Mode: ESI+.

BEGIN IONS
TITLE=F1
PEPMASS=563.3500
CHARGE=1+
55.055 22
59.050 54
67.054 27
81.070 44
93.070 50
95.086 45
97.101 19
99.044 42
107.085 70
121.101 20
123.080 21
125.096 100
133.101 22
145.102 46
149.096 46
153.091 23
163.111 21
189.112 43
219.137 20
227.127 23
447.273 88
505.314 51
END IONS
By mass alone: 153.091 C9H13O2+, 149.096 C10H13O+, 107.085 C8H11+, 99.044 C5H7O2+, 97.101 C7H13+, 95.086 C7H11+, 93.070 C7H9+, 81.070 C6H9+, 67.054 C5H7+, 59.050 C3H7O+, 55.055 C4H7+. Formula candidates: C32H52O6P+ 0.12. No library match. RT 5.1 min.

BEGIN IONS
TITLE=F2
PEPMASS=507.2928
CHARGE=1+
67.055 49 C5H7+
71.049 52 C4H7O+
81.070 60 C6H9+
83.086 47 C6H11+
93.070 73 C7H9+
95.086 69 C7H11+
107.085 100 C8H11+
109.101 82 C8H13+
111.080 51 C7H11O+
119.086 63 C9H11+
121.101 58
123.080 48
125.096 92
127.111 91 C8H15O+
133.101 46
145.101 56 C11H13+
147.117 59 C11H15+
149.096 52 C10H13O+
155.107 47 C9H15O2+
161.096 55 C11H13O+
163.112 77 C11H15O+
193.122 46 C12H17O2+
END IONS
Ion formula probably C28H43O8+. The call may need more than this one scan. RT 5.3 min.

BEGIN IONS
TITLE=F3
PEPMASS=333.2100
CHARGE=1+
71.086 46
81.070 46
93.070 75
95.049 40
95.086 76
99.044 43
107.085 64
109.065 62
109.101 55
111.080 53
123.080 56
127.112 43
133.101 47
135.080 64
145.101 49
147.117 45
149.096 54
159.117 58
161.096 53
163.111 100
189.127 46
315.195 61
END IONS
By mass alone: 159.117 C12H15+, 147.117 C11H15+, 145.101 C11H13+, 127.112 C8H15O+, 111.080 C7H11O+, 109.101 C8H13+, 109.065 C7H9O+, 107.085 C8H11+, 99.044 C5H7O2+, 95.086 C7H11+, 95.049 C6H7O+, 93.070 C7H9+, 81.070 C6H9+, 71.086 C5H11+. No confident formula. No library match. RT 5.4 min.

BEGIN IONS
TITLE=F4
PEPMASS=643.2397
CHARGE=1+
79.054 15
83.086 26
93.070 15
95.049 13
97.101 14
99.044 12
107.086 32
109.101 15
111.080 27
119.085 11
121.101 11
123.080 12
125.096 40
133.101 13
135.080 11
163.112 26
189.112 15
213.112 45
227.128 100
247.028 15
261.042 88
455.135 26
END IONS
By mass alone: 163.112 C11H15O+, 111.080 C7H11O+, 109.101 C8H13+, 107.086 C8H11+, 99.044 C5H7O2+, 97.101 C7H13+, 95.049 C6H7O+, 93.070 C7H9+, 83.086 C6H11+, 79.054 C6H7+. No confident formula. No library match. RT 5.4 min.

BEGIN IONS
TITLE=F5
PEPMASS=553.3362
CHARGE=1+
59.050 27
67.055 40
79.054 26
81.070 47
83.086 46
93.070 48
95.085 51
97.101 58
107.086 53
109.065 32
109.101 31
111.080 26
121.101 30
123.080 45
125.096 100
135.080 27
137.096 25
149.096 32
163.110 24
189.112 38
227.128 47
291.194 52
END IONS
Formula candidates: C30H49O9+ 0.89. Under C30H49O9+: main product ions: 227.128 C12H19O4+, 189.112 C9H17O4+, 149.096 C10H13O+, 137.096 C9H13O+, 111.080 C7H11O+, 109.101 C8H13+, 109.065 C7H9O+, 107.086 C8H11+, 97.101 C7H13+, 95.085 C7H11+, 93.070 C7H9+, 83.086 C6H11+, 81.070 C6H9+, 79.054 C6H7+, 67.055 C5H7+, 59.050 C3H7O+. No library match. RT 5.1 min.

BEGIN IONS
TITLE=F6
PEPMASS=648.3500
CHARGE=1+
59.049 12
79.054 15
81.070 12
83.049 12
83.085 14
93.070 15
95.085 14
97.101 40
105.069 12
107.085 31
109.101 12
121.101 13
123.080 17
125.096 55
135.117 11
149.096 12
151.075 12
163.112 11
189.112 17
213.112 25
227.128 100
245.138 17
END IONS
By mass alone: 163.112 C11H15O+, 151.075 C9H11O2+, 149.096 C10H13O+, 135.117 C10H15+, 109.101 C8H13+, 107.085 C8H11+, 105.069 C8H9+, 97.101 C7H13+, 95.085 C7H11+, 93.070 C7H9+, 83.085 C6H11+, 83.049 C5H7O+, 81.070 C6H9+, 79.054 C6H7+, 59.049 C3H7O+. Formula candidates: C31H55NO11P+ 0.39. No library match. RT 5.2 min.

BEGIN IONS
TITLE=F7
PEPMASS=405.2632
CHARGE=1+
55.055 27 C4H7+
71.049 24 C4H7O+
81.070 26 C6H9+
93.070 42 C7H9+
95.086 58 C7H11+
97.101 41 C7H13+
99.044 40 C5H7O2+
107.085 56 C8H11+
109.064 76 C7H9O+
119.086 39 C9H11+
123.080 25
125.096 84
127.112 40 C8H15O+
133.101 24
135.080 44
145.101 24 C11H13+
149.096 53 C10H13O+
153.091 24 C9H13O2+
159.117 24 C12H15+
163.112 46 C11H15O+
165.091 24 C10H13O2+
405.264 100 C24H37O5+ precursor
END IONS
Ion formula probably C24H37O5+. The call may need more than this one scan. RT 5.4 min.
Possible structures for C24H36O5 [M+H]+ (probability): 7beta-hydroxy-3,12-dioxo-5beta-cholan-24-oate, CC(CCC(=O)O)C1CCC2C3C(O)CC4CC(=O)CCC4(C)C3CC(=O)C12C (8%); 3alpha,12alpha-Dihydroxy-6-oxo-5beta-chol-7-en-24-oic Acid, CC(CCC(=O)O)C1CCC2C3=CC(=O)C4CC(O)CCC4(C)C3CC(O)C21C (5%); not listed (87%)

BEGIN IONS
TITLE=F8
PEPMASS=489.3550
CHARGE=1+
81.070 36 C6H9+
93.070 37 C7H9+
95.085 40 C7H11+
105.070 35 C8H9+
107.086 72 C8H11+
109.065 33 C7H9O+
109.101 57 C8H13+
121.101 53
123.080 36
125.096 91
127.111 68 C8H15O+
133.101 38
135.117 40 C10H15+
145.101 34 C11H13+
149.096 71 C10H13O+
155.106 53 C9H15O2+
163.111 79 C11H15O+
165.127 31 C11H17O+
193.159 42 C13H21O+
221.154 34 C14H21O2+
227.128 100 C12H19O4+
245.139 34 C12H21O5+
END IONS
Ion formula probably C30H49O5+. This scan alone may not settle the call. RT 5.0 min.

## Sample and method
Organism or sample type: Homo sapiens
MS platform: Q Exactive
Preparation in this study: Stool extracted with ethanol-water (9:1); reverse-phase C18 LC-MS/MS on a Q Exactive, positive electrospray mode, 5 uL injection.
Run details: treatment: sleep restriction/sleep loss; material: stool; time: visit 2; method: C18 reverse phase, positive mode, Q Exactive; extract: ethanol-water (9:1)
Title: ONR Primary - Stool
Tags: metabolomics, GNPS, Humans, Sleep
